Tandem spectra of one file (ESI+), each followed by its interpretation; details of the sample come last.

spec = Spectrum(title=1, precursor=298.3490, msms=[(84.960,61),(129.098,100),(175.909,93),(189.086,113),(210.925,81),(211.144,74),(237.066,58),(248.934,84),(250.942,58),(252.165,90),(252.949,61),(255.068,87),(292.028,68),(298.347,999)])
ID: Best ion formula, uncertain: C20H44N+. A better scan would help confirm this. RT 5.5 min.

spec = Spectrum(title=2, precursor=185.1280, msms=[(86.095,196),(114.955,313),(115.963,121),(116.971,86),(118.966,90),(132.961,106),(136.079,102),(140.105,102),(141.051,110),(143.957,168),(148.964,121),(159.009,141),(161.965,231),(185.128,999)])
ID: Best ion formula, uncertain: C9H17N2O2+. The call may need more than this one scan. RT 7.3 min.

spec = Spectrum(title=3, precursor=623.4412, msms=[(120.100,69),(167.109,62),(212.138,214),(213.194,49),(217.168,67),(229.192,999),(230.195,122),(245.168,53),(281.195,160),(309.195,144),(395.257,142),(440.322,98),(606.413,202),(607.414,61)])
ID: Losses from the precursor: NH3 to 606.413. By mass alone: 120.100 C5H14NO2+. Formula: undetermined. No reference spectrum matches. RT 2.9 min.

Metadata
Organism: Citrobacter freundii
Mass spectrometer: maXis 4G
Extract: solid-phase extraction, methanol eluate
Material: culture supernatant
Medium: tryptic soy broth
Dataset: AMG Bloom Attack
